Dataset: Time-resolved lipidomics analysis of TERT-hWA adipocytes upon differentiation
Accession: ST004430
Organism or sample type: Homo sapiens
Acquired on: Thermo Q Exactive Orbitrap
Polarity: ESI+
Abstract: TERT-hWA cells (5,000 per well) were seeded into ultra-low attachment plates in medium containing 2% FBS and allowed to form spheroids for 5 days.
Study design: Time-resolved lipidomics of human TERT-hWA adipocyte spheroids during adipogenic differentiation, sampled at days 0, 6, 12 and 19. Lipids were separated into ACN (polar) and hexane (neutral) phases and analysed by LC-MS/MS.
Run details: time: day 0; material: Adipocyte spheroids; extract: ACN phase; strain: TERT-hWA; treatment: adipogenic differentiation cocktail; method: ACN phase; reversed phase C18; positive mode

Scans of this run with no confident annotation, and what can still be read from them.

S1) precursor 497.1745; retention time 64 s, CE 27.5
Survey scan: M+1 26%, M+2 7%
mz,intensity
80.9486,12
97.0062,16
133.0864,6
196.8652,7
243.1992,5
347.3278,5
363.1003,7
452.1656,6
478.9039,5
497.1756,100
By mass alone: 133.0864 C6H13O3+. Often a marker: 133.0864 (polyethylene glycol unit); isomers are possible. Formula: undetermined. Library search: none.

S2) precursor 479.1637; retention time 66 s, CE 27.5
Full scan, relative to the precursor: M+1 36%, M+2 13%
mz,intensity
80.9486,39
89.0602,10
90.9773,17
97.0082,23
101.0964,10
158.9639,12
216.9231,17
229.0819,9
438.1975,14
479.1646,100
By mass alone: 101.0964 C6H13O+, 89.0602 C4H9O2+. Often a marker: 89.0602 (polyethylene glycol unit); isomers are possible. Formula: undetermined. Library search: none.

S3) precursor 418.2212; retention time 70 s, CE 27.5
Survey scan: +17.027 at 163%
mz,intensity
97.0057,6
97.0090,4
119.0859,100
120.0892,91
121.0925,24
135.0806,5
By mass alone: 135.0806 C9H11O+, 119.0859 C9H11+. Formula: undetermined. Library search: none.

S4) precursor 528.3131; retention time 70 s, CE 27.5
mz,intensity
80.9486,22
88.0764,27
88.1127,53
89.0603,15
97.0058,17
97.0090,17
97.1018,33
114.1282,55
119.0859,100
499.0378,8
By mass alone: 119.0859 C9H11+, 114.1282 C7H16N+, 97.1018 C7H13+, 89.0603 C4H9O2+, 88.1127 C5H14N+. Formula: undetermined. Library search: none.

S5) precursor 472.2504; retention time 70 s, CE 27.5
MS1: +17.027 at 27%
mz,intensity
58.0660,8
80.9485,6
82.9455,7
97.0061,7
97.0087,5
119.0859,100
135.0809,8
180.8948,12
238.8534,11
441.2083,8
By mass alone: 135.0809 C9H11O+, 119.0859 C9H11+. Formula: undetermined. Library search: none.

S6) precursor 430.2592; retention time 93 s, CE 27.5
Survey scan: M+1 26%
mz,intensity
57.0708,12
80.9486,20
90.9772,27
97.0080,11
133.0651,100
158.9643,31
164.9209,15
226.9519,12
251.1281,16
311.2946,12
Formula: undetermined. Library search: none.

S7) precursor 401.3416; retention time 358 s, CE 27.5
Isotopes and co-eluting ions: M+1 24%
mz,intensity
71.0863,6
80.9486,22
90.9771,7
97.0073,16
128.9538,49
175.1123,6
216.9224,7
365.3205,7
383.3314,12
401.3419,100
Ion formula probably C27H45O2+. The call may need more than this one scan.

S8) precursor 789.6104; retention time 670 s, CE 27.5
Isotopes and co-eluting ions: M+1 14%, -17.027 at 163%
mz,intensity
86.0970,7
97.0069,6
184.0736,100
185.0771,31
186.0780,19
Ion formula probably C43H86N2O8P+.
Fragment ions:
m/z 86.0970 C5H12N+
m/z 184.0736 C5H15NO4P+

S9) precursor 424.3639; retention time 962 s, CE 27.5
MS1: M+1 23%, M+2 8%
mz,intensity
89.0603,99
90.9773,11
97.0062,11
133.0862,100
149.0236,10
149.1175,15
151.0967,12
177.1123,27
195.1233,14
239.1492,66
Likely Laureth-5, CCCCCCCCCCCCOCCOCCOCCOCCOCCO or a close isomer (C22H46O6, [M+NH4]+).
Fragment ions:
m/z 149.1175 C7H17O3+
m/z 151.0967 C6H15O4+
m/z 195.1233 C8H19O5+
m/z 239.1492 C10H23O6+
Structure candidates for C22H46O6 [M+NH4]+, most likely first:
Laureth-5, CCCCCCCCCCCCOCCOCCOCCOCCOCCO 48%
CCCCCCCCCCC(C)OCCOCCOCCOCCOCCO 17%
CCCCCCCCCC(CC)OCCOCCOCCOCCOCCO 9%
CCCCCCCC(CCCC)OCCOCCOCCOCCOCCO 4%
not listed 22%

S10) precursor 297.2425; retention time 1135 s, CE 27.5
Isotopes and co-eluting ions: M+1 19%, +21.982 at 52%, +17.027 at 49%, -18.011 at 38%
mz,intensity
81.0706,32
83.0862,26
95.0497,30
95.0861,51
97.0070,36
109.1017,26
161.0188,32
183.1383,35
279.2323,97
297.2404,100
Precursor loses H2O to 279.2323. By mass alone: 109.1017 C8H13+, 95.0861 C7H11+, 95.0497 C6H7O+, 83.0862 C6H11+. Formula: undetermined. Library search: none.

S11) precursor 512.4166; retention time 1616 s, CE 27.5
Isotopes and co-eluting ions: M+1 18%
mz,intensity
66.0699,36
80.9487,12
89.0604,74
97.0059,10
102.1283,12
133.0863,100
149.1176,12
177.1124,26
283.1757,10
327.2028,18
Ion C26H58NO8+, likely [M+NH4]+ of C26H54O8; structure open.
Fragment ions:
m/z 89.0604 C4H9O2+
m/z 133.0863 C6H13O3+
m/z 149.1176 C7H17O3+
m/z 177.1124 C8H17O4+
m/z 283.1757 C12H27O7+
m/z 327.2028 C14H31O8+
Structure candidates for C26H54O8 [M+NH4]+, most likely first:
Dodecylheptaglycol, CCCCCCCCCCCCOCCOCCOCCOCCOCCOCCOCCO 28%
CCCCCCCCCCC(C)OCCOCCOCCOCCOCCOCCOCCO (in silico) 5%
not listed 67%

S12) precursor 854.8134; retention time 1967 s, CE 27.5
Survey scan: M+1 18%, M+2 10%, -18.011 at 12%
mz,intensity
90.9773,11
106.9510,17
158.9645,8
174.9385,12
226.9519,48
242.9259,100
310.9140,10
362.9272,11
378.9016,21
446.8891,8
Probably not a sample metabolite as such: salt cluster ion, C12H12O24Na12K+.
